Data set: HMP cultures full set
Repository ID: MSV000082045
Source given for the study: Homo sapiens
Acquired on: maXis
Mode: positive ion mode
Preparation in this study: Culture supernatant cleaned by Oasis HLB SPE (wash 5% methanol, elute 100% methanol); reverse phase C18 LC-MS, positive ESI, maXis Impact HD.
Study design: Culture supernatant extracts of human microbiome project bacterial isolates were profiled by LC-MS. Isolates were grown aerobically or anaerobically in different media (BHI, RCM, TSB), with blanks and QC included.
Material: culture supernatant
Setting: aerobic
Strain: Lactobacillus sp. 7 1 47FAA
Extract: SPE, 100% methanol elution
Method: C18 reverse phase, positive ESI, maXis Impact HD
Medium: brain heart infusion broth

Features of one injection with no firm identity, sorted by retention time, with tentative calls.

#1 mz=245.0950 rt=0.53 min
120.079  0.048, 125.070  0.224 <C6H9N2O+ (C4H8O2S lost)>, 181.097  1.000 <C9H13N2O2+ (CH4OS lost)>, 182.098  0.104, 245.094  0.069 <precursor>
-> [M+H]+ of C10H16N2O3S; a weak lead is Cyclo(L-Pro-OMet), C[S+]([O-])CCC1NC(=O)C2CCCN2C1=O or something close to it.
Structure candidates for C10H16N2O3S [M+H]+, most likely first: 0.62 Cyclo(L-Pro-OMet), C[S+]([O-])CCC1NC(=O)C2CCCN2C1=O; 0.38 something else

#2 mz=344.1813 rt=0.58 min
86.096  0.230 <C5H12N+>, 116.070  1.000 <C5H10NO2+>, 127.087  0.228 <C6H11N2O+>, 129.099  0.210, 185.162  0.632, 187.107  0.875 <C8H15N2O3+ (C7H11NO3 lost)>, 201.123  0.801 <C9H17N2O3+ (C6H9NO3 lost)>, 229.118  0.947 <C10H17N2O4+ (C5H9NO2 lost)>, 244.130  0.556, 247.125  0.282
-> [M+H]+ of C15H25N3O6; a weak lead is Glu-Val-Pro, CC(C)C(NC(=O)C(N)CCC(=O)O)C(=O)N1CCCC1C(=O)O or something close to it.
Structure candidates for C15H25N3O6 [M+H]+, most likely first: 0.36 Glu-Val-Pro, CC(C)C(NC(=O)C(N)CCC(=O)O)C(=O)N1CCCC1C(=O)O; 0.03 Val-Glu-Pro, CC(C)C(N)C(=O)NC(CCC(=O)O)C(=O)N1CCCC1C(=O)O; 0.61 something else

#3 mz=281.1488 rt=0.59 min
86.095  0.130 <C5H12N+ (C9H9NO4 lost)>, 107.049  0.081 <C7H7O+ (C7H14N2O3 lost)>, 110.071  0.108, 119.049  0.131 <C8H7O+ (C6H14N2O3 lost)>, 129.100  0.101, 136.075  1.000 <C8H10NO+ (C6H11NO3 lost)>, 137.080  0.148, 182.081  0.376 <C9H12NO3+ (C5H9NO lost)>, 215.142  0.113, 281.148  0.094 <precursor>
-> C14H21N2O4+; most likely C14H20N2O4 as [M+H]+. No structure assigned. Likely class: Carboxylic acids and derivatives.
Structure candidates for C14H20N2O4 [M+H]+, most likely first: 0.19 2-(5-aminopentanoylamino)-3-(4-hydroxyphenyl)propanoic acid, NCCCCC(=O)NC(Cc1ccc(O)cc1)C(=O)O; 0.06 2-(4-aminopentanoylamino)-3-(4-hydroxyphenyl)propanoic acid, CC(N)CCC(=O)NC(Cc1ccc(O)cc1)C(=O)O; 0.04 CNCCCC(=O)NC(Cc1ccc(O)cc1)C(=O)O; 0.04 CC(C)(N)CC(=O)NC(Cc1ccc(O)cc1)C(=O)O; 0.04 CC(C)(CN)C(=O)NC(Cc1ccc(O)cc1)C(=O)O; 0.63 something else

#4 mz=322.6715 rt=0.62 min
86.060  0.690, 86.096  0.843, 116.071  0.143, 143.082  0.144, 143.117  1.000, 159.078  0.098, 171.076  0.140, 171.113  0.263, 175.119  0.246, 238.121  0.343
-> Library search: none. No formula scored well. By mass alone: 116.071 C5H10NO2+, 86.096 C5H12N+, 86.060 C4H8NO+. Possible markers: 86.096 (leucine or isoleucine immonium).

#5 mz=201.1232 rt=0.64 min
85.039  0.104 <C3H5N2O+ (C6H12O2 lost)>, 86.096  0.890 <C5H12N+ (C4H5NO3 lost)>, 128.106  0.077 <C7H14NO+ (C2H3NO2 lost)>, 128.949  0.097, 141.104  0.112, 153.102  0.081 <C8H13N2O+ (CH4O2 lost)>, 167.096  0.085, 173.130  0.495, 186.082  0.087, 201.122  1.000 <precursor>
-> C9H17N2O3+; most likely C9H16N2O3 as [M+H]+. No structure assigned. Likely class: Carboxylic acids and derivatives.
Structure candidates, most likely first: 0.31 CC(C)CC1N=C(O)C(CO)N=C1O as [M+H]+; 0.14 Cyclo-(Ile-Ser), CCC(C)C1NC(=O)C(CO)NC1=O as [M+H]+; 0.04 Serylleucine, CC(C)CC(NC(=O)C(N)CO)C(=O)O as [M+H-H2O]+; 0.51 something else

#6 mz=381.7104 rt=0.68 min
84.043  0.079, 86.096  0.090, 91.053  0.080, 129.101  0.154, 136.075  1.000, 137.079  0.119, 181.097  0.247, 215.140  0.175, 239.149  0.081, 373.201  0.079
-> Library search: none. No formula scored well. By mass alone: 91.053 C7H7+, 86.096 C5H12N+.

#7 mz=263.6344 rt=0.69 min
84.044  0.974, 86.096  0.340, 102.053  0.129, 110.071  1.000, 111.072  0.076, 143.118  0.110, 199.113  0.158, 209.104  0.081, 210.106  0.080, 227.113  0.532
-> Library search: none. No formula scored well.

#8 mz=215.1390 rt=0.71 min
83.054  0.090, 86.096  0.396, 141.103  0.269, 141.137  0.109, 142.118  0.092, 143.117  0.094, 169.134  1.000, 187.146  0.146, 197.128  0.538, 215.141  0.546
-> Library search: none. Ranked ion formulas (unconfirmed): C10H19N2O3+ (60% of fragment height). If right, neutral C10H18N2O3, [M+H]+. Under C10H19N2O3+: peaks explained: 197.128 C10H17N2O2+, 169.134 C9H17N2O+, 143.117 C7H15N2O+, 141.137 C8H17N2+, 141.103 C7H13N2O+, 86.096 C5H12N+. Mass differences fit H2O to 197.128, CH2O2 to 169.134, C2H2O3 to 141.137, C5H7NO3 to 86.096.

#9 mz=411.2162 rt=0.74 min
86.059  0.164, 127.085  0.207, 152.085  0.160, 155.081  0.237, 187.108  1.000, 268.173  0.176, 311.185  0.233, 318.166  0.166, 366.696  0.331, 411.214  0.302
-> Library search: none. No formula scored well. By mass alone: 86.059 C4H8NO+.

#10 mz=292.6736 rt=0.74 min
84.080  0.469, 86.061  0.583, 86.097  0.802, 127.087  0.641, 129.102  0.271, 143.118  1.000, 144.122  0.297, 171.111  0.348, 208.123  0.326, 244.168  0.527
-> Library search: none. No formula scored well. By mass alone: 86.097 C5H12N+, 86.061 C4H8NO+, 84.080 C5H10N+. Possible markers: 86.097 (leucine or isoleucine immonium), 84.080 (lysine or pipecolate immonium).

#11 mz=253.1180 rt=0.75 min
84.045  0.064 <C4H6NO+ (C8H11NO3 lost)>, 84.080  0.097 <C5H10N+ (C7H7NO4 lost)>, 107.051  0.099, 120.080  0.874, 129.101  0.065 <C6H13N2O+ (C6H4O3 lost)>, 149.058  0.072 <C9H9O2+ (C3H8N2O2 lost)>, 166.087  1.000 <C9H12NO2+ (C3H5NO2 lost)>, 167.088  0.090, 207.112  0.153 <C11H15N2O2+ (CH2O2 lost)>, 253.120  0.067 <precursor>
-> [M+H]+ of C12H16N2O4; a weak lead is Ser-phe, NC(CO)C(=O)NC(Cc1ccccc1)C(=O)O or something close to it.
Structure candidates for C12H16N2O4 [M+H]+, most likely first: 0.63 Ser-phe, NC(CO)C(=O)NC(Cc1ccccc1)C(=O)O; 0.37 something else

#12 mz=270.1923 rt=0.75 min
86.094  0.062, 98.061  0.121 <C5H8NO+ (C7H16N4O lost)>, 138.130  0.072, 166.121  0.037, 183.149  0.298 <C10H19N2O+ (C2H5N3O lost)>, 184.151  0.074, 211.144  0.501 <C11H19N2O2+ (CH5N3 lost)>, 212.146  0.042, 253.165  0.061 <C12H21N4O2+ (NH3 lost)>, 270.193  1.000 <precursor>
-> [M+H]+ of C12H23N5O2; a weak lead is cyclo(L-Leu-Arg), CC(C)CC1NC(=O)C(CCCNC(=N)N)NC1=O or something close to it.
Structure candidates for C12H23N5O2 [M+H]+, most likely first: 0.58 cyclo(L-Leu-Arg), CC(C)CC1NC(=O)C(CCCNC(=N)N)NC1=O; 0.05 CCC(C)C1NC(=O)C(CCCNC(=N)N)NC1=O (in silico); 0.37 something else

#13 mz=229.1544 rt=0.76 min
86.097  0.328 <C5H12N+ (C6H9NO3 lost)>, 116.070  0.330 <C5H10NO2+ (C6H11NO lost)>, 129.103  0.053 <C6H13N2O+ (C5H8O2 lost)>, 141.105  0.041, 169.101  0.040, 181.100  0.065, 182.099  0.044, 186.957  0.067, 211.101  0.049, 229.155  1.000 <precursor>
-> C11H21N2O3+; most likely C11H20N2O3 as [M+H]+. No structure assigned.
Structure candidates for C11H20N2O3 [M+H]+, most likely first: 0.10 Leucylproline, CC(C)CC(N)C(=O)N1CCCC1C(=O)O; 0.05 H-Ile-Pro-OH, CCC(C)C(N)C(=O)N1CCCC1C(=O)O; 0.85 something else

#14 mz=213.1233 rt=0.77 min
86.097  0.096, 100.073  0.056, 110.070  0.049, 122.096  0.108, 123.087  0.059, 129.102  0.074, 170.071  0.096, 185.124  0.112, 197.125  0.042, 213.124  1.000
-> C10H17N2O3+; most likely C10H16N2O3 as [M+H]+. No structure assigned.

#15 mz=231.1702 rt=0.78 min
86.076  0.058, 86.097  1.000 <C5H12N+ (C6H11NO3 lost)>, 87.098  0.086, 110.077  0.056, 116.072  0.061, 118.085  0.070 <C5H12NO2+ (C6H11NO lost)>, 132.101  0.566 <C6H14NO2+ (C5H9NO lost)>, 218.151  0.054, 220.093  0.059, 231.168  0.764 <precursor>
-> C11H23N2O3+; most likely C11H22N2O3 as [M+H]+. No structure assigned. A better scan would help confirm this.

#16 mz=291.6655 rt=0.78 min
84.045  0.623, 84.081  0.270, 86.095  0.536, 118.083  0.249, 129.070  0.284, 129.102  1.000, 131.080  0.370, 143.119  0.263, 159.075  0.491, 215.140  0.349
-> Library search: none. No formula scored well. By mass alone: 86.095 C5H12N+, 84.081 C5H10N+. Possible markers: 86.095 (leucine or isoleucine immonium), 84.081 (lysine or pipecolate immonium).

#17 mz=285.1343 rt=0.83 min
82.051  0.045, 110.070  0.355 <C5H8N3+ (C10H9NO2 lost)>, 111.073  0.049, 120.081  0.066, 166.062  0.049 <C7H8N3O2+ (C8H9N lost)>, 212.117  0.118 <C13H14N3+ (C2H3NO2 lost)>, 257.138  0.081 <C14H17N4O+ (CO lost)>, 258.137  0.038, 268.107  0.048 <C15H14N3O2+ (NH3 lost)>, 285.133  1.000 <precursor>
-> [M+H]+ of C15H16N4O2; a weak lead is CYCLO(-HIS-PHE), O=C1NC(Cc2cnc[nH]2)C(=O)NC1Cc1ccccc1 or something close to it. Likely class: Carboxylic acids and derivatives.
Structure candidates, most likely first: 0.65 CYCLO(-HIS-PHE), O=C1NC(Cc2cnc[nH]2)C(=O)NC1Cc1ccccc1 as [M+H]+; 0.09 Phe-his, NC(Cc1ccccc1)C(=O)NC(Cc1cnc[nH]1)C(=O)O as [M+H-H2O]+; 0.26 something else

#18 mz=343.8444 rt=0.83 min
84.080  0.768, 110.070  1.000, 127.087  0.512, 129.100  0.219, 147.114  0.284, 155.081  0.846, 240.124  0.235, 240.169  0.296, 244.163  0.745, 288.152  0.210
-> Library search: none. No formula scored well. By mass alone: 127.087 C6H11N2O+, 84.080 C5H10N+. Possible markers: 84.080 (lysine or pipecolate immonium).

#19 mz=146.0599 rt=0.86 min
91.053  0.170 <C7H7+ (C2HNO lost)>, 92.060  0.029, 107.020  0.027, 117.060  0.042, 118.065  0.657 <C8H8N+ (CO lost)>, 119.069  0.069, 122.021  0.039, 146.060  1.000 <precursor>
-> The ion is C9H8NO+. A better scan would help confirm this.

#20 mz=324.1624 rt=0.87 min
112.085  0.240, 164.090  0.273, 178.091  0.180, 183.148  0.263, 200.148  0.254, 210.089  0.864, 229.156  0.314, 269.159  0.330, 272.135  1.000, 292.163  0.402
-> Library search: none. No formula scored well.

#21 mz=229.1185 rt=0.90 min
84.044  0.306 <C4H6NO+ (C6H11NO3 lost)>, 85.039  0.260 <C3H5N2O+ (C7H12O3 lost)>, 86.100  0.492, 113.033  0.213 <C4H5N2O2+ (C6H12O2 lost)>, 116.071  1.000 <C5H10NO2+ (C5H7NO2 lost)>, 118.084  0.342, 141.101  0.451 <C7H13N2O+ (C3H4O3 lost)>, 169.097  0.355 <C8H13N2O2+ (C2H4O2 lost)>, 183.110  0.637, 211.107  0.527 <C10H15N2O3+ (H2O lost)>
-> C10H17N2O4+; most likely C10H16N2O4 as [M+H]+. No structure assigned.
Structure candidates for C10H16N2O4 [M+H]+, most likely first: 0.14 Pyroglutamylvaline, CC(C)C(NC(=O)C1CCC(=O)N1)C(=O)O; 0.03 CC(C)CC1NC(=O)C(CC(=O)O)NC1=O; 0.83 something else

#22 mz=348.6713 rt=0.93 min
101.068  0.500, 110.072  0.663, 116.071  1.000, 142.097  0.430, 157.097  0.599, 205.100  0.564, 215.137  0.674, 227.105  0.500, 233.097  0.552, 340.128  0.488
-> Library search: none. No formula scored well. By mass alone: 116.071 C5H10NO2+.

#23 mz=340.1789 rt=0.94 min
84.045  0.209 <C4H6NO+>, 110.071  0.714 <C5H8N3+>, 120.081  1.000, 129.102  0.362 <C6H13N2O+>, 147.078  0.330 <C8H9N3+•>, 177.101  0.413 <C10H13N2O+ (C8H9N3O lost)>, 238.120  0.251 <C14H14N4+•>, 244.128  0.601, 266.126  0.430, 323.147  0.414
-> [M+H]+ of C18H21N5O2; a weak lead is Alogliptin, Cn1c(=O)cc(N2CCCC(N)C2)n(Cc2ccccc2C#N)c1=O or something close to it. A better scan would help confirm this.
Structure candidates for C18H21N5O2 [M+H]+, most likely first: 0.31 Alogliptin, Cn1c(=O)cc(N2CCCC(N)C2)n(Cc2ccccc2C#N)c1=O; 0.69 something else

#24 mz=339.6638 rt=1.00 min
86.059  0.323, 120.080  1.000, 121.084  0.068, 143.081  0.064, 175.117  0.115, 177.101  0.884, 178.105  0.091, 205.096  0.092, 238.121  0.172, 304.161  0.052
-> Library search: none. No formula scored well. By mass alone: 86.059 C4H8NO+.

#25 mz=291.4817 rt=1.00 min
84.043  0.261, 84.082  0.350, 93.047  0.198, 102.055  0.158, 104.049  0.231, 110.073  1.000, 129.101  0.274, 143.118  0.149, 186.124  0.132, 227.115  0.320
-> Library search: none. No formula scored well.

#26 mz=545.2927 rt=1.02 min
119.083  0.227, 171.114  0.162 <C8H15N2O2+>, 215.141  1.000 <C13H17N3+•>, 230.115  0.585, 316.189  0.396 <C19H26NO3+>, 317.196  0.164, 331.160  0.452 <C13H23N4O6+>, 375.150  0.522 <C14H23N4O8+ (C9H18N2O lost)>, 417.179  0.151, 527.280  0.247 <C23H39N6O8+ (H2O lost)>
-> C23H41N6O9+; most likely C23H40N6O9 as [M+H]+. No structure assigned. A better scan would help confirm this.

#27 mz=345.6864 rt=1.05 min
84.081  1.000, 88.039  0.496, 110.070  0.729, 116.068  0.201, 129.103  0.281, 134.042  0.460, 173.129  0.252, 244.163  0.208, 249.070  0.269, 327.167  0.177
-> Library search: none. No formula scored well. By mass alone: 129.103 C6H13N2O+, 88.039 C3H6NO2+, 84.081 C5H10N+. Possible markers: 84.081 (lysine or pipecolate immonium).

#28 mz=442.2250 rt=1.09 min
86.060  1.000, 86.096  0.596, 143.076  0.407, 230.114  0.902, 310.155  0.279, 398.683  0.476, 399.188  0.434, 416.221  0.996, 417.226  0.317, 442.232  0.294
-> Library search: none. No formula scored well. By mass alone: 86.096 C5H12N+, 86.060 C4H8NO+. Possible markers: 86.096 (leucine or isoleucine immonium).

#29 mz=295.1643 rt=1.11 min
84.043  0.134 <C4H6NO+>, 84.081  0.212 <C5H10N+>, 86.096  1.000 <C5H12N+>, 101.071  0.233 <C4H9N2O+ (C11H14O3 lost)>, 120.080  0.213, 136.075  0.193 <C8H10NO+ (C7H13NO3 lost)>, 166.085  0.233 <C9H12NO2+ (C6H11NO2 lost)>, 182.081  0.294 <C9H12NO3+ (C6H11NO lost)>, 247.109  0.125, 295.167  0.144 <precursor>
-> [M+H]+ of C15H22N2O4; a weak lead is H-Leu-Tyr-OH, CC(C)CC(N)C(=O)NC(Cc1ccc(O)cc1)C(=O)O or something close to it. Likely class: Carboxylic acids and derivatives.
Structure candidates for C15H22N2O4 [M+H]+, most likely first: 0.64 H-Leu-Tyr-OH, CC(C)CC(N)C(=O)NC(Cc1ccc(O)cc1)C(=O)O; 0.12 Ile-Tyr, CCC(C)C(N)C(=O)NC(Cc1ccc(O)cc1)C(=O)O; 0.24 something else

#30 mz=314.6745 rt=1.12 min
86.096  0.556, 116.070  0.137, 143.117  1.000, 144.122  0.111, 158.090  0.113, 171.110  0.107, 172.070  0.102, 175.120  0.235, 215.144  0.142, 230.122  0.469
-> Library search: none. No formula scored well. By mass alone: 86.096 C5H12N+. Possible markers: 86.096 (leucine or isoleucine immonium).

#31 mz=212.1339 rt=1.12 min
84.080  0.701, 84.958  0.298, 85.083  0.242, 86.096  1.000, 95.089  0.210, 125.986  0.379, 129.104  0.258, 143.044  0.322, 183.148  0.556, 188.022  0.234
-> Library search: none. No formula scored well.

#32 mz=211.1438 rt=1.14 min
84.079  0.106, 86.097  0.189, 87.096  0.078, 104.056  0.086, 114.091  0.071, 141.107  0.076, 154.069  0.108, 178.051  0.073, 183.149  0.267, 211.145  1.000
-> The ion is C11H19N2O2+.

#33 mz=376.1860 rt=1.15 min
116.069  0.210 <C5H10NO2+>, 136.075  0.230 <C8H10NO+>, 233.129  1.000 <C13H17N2O2+ (C6H9NO3 lost)>, 234.133  0.090, 261.122  0.509 <C14H17N2O3+ (C5H9NO2 lost)>, 262.126  0.079, 279.135  0.204 <C14H19N2O4+ (C5H7NO lost)>, 376.184  0.099 <precursor>
-> Likely Pro-Tyr-Pro, O=C(NC(Cc1ccc(O)cc1)C(=O)N1CCCC1C(=O)O)C1CCCN1 or a close isomer (C19H25N3O5, [M+H]+).
Structure candidates for C19H25N3O5 [M+H]+, most likely first: 0.74 Pro-Tyr-Pro, O=C(NC(Cc1ccc(O)cc1)C(=O)N1CCCC1C(=O)O)C1CCCN1; 0.26 something else

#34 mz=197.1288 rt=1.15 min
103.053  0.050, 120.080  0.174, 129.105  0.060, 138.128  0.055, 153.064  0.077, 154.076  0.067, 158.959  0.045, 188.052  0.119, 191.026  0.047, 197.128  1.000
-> Best ion formula, uncertain: C10H17N2O2+.
